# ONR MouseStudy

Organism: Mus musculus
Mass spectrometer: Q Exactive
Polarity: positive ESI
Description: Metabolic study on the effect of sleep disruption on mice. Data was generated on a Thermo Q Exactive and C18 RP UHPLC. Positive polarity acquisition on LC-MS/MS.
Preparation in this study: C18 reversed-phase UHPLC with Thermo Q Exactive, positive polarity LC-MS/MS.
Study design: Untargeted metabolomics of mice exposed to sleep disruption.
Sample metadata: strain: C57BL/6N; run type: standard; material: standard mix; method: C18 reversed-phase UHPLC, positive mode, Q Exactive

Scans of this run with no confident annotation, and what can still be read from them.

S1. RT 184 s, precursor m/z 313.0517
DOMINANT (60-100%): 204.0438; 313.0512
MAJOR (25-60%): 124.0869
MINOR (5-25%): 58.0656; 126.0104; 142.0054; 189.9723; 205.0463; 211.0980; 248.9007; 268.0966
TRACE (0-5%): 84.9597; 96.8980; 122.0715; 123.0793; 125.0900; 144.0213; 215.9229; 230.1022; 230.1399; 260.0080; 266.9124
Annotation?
[M+H]+ of C12H13ClN4O2S; best candidate, uncertain: Cc1cc(C)nc(NS(=O)(=O)c2ccc(N)c(Cl)c2)n1. Class: Benzene and substituted derivatives. Estimated probability 0.53.
Peaks: 58.0656 C3H8N+ | 124.0869 C6H10N3+ | 126.0104 C6H5ClN+ | 142.0054 C6H5ClNO+ | 189.9723 C6H5ClNO2S+ | 204.0438 C11H9ClN2+• | 211.0980 C12H11N4+ | 313.0512 precursor
Structure candidates for C12H13ClN4O2S [M+H]+, most likely first: 53% Cc1cc(C)nc(NS(=O)(=O)c2ccc(N)c(Cl)c2)n1 | 16% Cc1cc(C)nc(NS(=O)(=O)c2ccc(N)cc2Cl)n1 | 4% Cc1cc(C)nc(NS(=O)(=O)c2ccc(NCl)cc2)n1 | 27% none of these

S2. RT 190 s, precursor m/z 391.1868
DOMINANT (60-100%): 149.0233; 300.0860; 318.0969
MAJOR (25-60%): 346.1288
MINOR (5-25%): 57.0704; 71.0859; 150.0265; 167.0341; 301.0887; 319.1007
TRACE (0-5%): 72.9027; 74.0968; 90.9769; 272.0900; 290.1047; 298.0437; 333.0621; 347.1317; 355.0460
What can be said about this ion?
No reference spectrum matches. Formula candidates: C20H27N2O6+, score 0.16. Precursor loses C2H7N to 346.1288. Small ions: 71.0859 C5H11+, 57.0704 C4H9+.

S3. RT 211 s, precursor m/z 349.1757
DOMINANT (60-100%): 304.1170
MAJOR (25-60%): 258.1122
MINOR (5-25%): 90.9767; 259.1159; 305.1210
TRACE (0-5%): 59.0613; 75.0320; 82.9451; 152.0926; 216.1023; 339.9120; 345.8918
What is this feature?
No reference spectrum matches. Formula candidates: C18H25N2O5+, score 0.32. Precursor loses C2H7N to 304.1170, C3H9NO2 to 258.1122.

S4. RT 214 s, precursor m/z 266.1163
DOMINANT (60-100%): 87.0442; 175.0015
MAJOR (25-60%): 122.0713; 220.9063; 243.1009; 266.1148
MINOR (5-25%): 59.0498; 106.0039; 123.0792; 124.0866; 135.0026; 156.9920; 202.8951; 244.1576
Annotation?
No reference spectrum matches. Formula: undetermined. Small ions: 87.0442 C4H7O2+, 59.0498 C3H7O+.

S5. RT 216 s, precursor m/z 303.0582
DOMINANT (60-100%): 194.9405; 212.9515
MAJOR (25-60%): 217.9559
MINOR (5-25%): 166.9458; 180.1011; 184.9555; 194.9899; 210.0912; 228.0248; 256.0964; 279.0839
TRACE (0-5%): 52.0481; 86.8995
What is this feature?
Likely inorganic or metal-containing ion. Estimated probability 0.80.

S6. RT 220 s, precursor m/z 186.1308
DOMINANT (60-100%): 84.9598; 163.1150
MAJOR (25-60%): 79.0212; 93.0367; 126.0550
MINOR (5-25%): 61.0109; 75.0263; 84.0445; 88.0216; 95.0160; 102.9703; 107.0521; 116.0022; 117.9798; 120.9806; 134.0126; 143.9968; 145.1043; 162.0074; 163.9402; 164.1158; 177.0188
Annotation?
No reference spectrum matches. Formula: undetermined.

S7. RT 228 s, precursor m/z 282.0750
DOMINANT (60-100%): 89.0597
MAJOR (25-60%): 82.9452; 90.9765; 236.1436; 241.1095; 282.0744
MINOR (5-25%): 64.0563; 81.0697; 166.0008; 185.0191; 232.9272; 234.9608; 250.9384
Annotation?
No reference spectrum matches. Formula: undetermined. Small ions: 89.0597 C4H9O2+, 81.0697 C6H9+. Often a marker: 89.0597 (polyethylene glycol unit); isomers are possible.

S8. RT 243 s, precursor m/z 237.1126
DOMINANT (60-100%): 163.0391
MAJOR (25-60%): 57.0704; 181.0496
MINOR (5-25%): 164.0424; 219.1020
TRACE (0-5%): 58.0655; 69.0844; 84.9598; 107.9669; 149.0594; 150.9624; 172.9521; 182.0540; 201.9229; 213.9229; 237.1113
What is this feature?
Likely formula C13H16O4 ([M+H]+, ion C13H17O4+). Estimated probability 0.89.
Peaks: 57.0704 C4H9+ | 163.0391 C9H7O3+ (C4H10O lost) | 181.0496 C9H9O4+ (C4H8 lost) | 219.1020 C13H15O3+ (H2O lost) | 237.1113 precursor
Structure candidates for C13H16O4 [M+H]+, most likely first: 15% butyl (E)-3-(3,4-dihydroxyphenyl)prop-2-enoate, CCCCOC(=O)C=Cc1ccc(O)c(O)c1 | 7% tert-butyl (E)-3-(3,4-dihydroxyphenyl)prop-2-enoate, CC(C)(C)OC(=O)C=Cc1ccc(O)c(O)c1 | 3% 2-methylpropyl 3-(3,4-dihydroxyphenyl)prop-2-enoate, CC(C)COC(=O)C=Cc1ccc(O)c(O)c1 | 75% none of these

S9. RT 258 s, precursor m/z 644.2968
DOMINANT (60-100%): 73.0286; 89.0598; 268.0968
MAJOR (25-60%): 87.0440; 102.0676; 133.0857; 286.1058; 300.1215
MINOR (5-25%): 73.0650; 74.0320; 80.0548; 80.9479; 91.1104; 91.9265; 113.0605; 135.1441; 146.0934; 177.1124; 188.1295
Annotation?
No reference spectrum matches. Formula: undetermined. Small ions: 113.0605 C6H9O2+, 89.0598 C4H9O2+, 87.0440 C4H7O2+, 73.0286 C3H5O2+. Often a marker: 89.0598 (polyethylene glycol unit); isomers are possible.

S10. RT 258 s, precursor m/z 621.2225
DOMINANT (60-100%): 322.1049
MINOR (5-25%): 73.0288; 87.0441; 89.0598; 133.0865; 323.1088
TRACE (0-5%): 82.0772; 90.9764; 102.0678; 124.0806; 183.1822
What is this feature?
Likely formula C17H17NO4 ([2M+Na]+, ion C34H34N2NaO8+). This ion alone may not settle the call. Estimated probability 0.87.
Peaks: 73.0288 C3H5O2+ | 87.0441 C4H7O2+ | 322.1049 C17H17NNaO4+

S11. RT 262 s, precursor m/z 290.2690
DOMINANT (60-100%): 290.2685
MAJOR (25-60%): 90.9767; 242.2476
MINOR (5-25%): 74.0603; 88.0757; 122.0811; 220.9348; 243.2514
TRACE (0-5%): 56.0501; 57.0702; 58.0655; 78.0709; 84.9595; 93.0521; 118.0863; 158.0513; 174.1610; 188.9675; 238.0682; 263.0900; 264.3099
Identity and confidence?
Ion formula probably C16H36NO3+. This spectrum alone may not be enough to confirm it.

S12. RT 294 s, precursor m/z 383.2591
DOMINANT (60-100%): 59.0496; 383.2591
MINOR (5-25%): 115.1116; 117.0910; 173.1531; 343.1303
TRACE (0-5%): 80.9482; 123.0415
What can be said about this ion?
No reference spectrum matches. Formula candidates: C25H35O3+, score 0.63. Under C25H35O3+: peaks explained: 173.1531 C10H21O2+, 117.0910 C6H13O2+, 115.1116 C7H15O+, 59.0496 C3H7O+.

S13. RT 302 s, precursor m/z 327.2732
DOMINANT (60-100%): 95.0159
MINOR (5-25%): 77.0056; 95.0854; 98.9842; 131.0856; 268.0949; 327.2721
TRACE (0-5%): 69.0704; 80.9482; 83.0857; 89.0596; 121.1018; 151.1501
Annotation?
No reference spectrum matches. Formula: undetermined. Small ions: 95.0854 C7H11+.

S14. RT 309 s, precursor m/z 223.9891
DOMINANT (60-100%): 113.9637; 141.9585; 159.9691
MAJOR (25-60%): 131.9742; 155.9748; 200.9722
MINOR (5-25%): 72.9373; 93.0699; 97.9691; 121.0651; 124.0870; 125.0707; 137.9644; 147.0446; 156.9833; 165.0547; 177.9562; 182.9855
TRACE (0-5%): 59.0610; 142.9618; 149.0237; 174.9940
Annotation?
Likely inorganic or metal-containing ion. Estimated probability 0.80.
